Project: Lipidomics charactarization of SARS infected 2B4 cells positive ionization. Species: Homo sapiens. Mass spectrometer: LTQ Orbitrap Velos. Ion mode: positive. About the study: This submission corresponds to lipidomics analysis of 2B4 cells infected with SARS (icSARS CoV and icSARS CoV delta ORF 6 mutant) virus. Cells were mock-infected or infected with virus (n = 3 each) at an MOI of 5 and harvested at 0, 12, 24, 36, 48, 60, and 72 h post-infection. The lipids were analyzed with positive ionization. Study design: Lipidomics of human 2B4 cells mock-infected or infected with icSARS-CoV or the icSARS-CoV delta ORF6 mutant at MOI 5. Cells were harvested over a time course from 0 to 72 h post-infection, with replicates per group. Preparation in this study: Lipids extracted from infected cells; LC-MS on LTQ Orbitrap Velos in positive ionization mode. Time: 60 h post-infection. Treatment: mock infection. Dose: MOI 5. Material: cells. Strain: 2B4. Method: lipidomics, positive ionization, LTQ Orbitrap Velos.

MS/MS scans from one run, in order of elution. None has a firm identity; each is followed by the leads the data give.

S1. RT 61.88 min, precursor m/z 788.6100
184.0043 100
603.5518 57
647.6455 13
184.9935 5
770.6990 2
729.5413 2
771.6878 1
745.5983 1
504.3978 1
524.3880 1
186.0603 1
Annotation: Ion formula probably C44H87NO8P+. This scan alone may not settle the call.

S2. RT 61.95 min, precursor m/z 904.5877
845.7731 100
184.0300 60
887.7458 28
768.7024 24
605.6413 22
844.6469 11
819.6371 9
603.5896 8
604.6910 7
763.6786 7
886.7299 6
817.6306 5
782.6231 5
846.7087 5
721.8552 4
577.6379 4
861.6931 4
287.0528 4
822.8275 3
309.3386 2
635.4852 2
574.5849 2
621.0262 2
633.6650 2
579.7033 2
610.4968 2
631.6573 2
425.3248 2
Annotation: Ion formula probably C47H87NO13P+. Some main peaks are unassigned, so the spectrum may be mixed.

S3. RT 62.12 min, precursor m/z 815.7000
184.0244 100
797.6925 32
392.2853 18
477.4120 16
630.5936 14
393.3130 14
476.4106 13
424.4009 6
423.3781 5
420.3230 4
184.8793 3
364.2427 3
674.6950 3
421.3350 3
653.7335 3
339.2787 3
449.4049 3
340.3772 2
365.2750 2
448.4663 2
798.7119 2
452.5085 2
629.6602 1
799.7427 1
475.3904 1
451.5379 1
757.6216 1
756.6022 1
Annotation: Ion formula probably C47H96N2O6P+. This scan alone may not settle the call.

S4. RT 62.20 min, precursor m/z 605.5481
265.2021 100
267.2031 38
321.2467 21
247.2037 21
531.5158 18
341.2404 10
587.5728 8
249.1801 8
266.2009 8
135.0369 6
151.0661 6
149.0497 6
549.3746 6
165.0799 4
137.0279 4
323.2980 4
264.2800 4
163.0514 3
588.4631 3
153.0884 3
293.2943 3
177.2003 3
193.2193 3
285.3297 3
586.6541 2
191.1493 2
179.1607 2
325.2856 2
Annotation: Ion formula probably C39H73O4+. This scan alone may not settle the call.

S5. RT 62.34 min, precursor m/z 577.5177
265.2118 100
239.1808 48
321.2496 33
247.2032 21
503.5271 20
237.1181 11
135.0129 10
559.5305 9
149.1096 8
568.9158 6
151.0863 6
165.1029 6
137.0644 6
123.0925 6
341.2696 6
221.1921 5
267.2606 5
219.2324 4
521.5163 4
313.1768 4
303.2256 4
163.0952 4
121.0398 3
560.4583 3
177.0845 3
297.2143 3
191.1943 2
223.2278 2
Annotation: Composition C37H69O4+; not identified further. This scan alone may not settle the call.

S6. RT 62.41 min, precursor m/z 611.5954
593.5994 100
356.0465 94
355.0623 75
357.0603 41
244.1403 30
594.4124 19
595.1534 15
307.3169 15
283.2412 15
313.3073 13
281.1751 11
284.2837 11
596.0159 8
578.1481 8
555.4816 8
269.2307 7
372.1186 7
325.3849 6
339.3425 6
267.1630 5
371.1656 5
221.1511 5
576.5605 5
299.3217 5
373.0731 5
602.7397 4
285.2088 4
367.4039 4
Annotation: Ion formula probably C39H79O4+. This scan alone may not settle the call. Some main peaks are unassigned, so the spectrum may be mixed.

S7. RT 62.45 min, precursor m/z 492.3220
475.2935 100 C28H44O4P+
436.2451 23
474.2525 21
475.9575 5
484.4080 4
419.2966 3
435.3349 3
380.2723 2
432.2874 2
236.2061 2
457.3880 1
351.4274 1
379.1568 1
441.4040 1
418.2884 1
421.6519 1
399.9655 1
338.3529 1
Annotation: Ion formula probably C28H47NO4P+. Another ion of the same compound would help confirm this.

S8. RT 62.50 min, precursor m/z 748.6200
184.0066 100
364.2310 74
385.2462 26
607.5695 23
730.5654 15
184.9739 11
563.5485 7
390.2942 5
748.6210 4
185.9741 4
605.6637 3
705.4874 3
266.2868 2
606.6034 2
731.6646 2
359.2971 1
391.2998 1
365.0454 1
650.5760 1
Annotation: Ion formula probably C42H87NO7P+. This scan alone may not settle the call.

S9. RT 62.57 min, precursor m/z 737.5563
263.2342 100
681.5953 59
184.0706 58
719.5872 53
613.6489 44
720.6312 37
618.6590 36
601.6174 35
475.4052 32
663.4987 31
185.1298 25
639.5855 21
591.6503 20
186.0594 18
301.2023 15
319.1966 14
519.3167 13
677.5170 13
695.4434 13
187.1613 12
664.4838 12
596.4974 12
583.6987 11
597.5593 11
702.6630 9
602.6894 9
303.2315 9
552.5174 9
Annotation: Ion formula probably C42H78N2O6P+. This scan alone may not settle the call.

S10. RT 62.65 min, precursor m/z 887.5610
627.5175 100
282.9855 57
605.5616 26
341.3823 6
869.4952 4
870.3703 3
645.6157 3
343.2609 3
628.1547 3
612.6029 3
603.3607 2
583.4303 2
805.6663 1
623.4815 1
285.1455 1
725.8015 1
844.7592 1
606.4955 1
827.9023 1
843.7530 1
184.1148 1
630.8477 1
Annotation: Ion C45H85NaO13P+, likely [M+Na]+ of C45H85O13P; structure open. Class: Glycerophospholipids. This scan alone may not settle the call.

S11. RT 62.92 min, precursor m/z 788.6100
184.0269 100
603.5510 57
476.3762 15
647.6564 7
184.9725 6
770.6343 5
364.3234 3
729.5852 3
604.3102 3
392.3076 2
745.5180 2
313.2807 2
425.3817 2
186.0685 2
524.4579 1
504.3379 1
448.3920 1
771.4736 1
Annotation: Ion formula probably C44H87NO8P+. This scan alone may not settle the call.

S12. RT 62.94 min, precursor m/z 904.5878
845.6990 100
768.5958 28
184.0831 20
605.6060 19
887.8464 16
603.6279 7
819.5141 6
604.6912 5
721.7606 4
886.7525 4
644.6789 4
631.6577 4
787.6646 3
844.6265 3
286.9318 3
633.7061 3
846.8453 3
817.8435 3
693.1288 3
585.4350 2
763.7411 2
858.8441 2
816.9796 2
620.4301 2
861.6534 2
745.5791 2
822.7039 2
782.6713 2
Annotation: Ion formula probably C47H87NO13P+. Some main peaks are unassigned, so the spectrum may be mixed.

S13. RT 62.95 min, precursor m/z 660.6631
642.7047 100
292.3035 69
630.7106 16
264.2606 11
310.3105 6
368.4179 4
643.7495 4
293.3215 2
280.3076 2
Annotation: Ion formula probably C44H86NO2+. Some main peaks are unassigned, so the spectrum may be mixed.

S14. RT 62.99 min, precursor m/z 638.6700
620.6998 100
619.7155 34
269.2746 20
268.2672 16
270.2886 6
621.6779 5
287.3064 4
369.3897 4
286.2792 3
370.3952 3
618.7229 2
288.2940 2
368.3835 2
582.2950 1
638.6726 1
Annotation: Reads as inorganic or metal-containing ion. This scan alone may not settle the call.

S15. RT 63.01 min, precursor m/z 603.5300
265.2161 100 C17H29O2+
341.2895 36
321.2398 24 C20H33O3+
319.2390 19 C24H31+
529.5112 19
247.1828 18
263.1870 16
585.5592 13
149.0751 8
339.3391 7
267.2273 7
135.0933 7
163.1046 7
547.4769 6 C35H63O4+
586.6108 5
347.3337 5 C24H43O+
245.2281 5 C18H29+
313.3265 4
165.1261 4
266.2576 4
151.1098 4
511.5920 3
175.1576 3
264.2447 3
137.0126 3
161.0713 3
177.1610 3
249.1423 3
Annotation: Ion C39H71O4+, likely [M+H-H2O]+ of C39H72O5; structure open. Class: Glycerolipids. This scan alone may not settle the call.
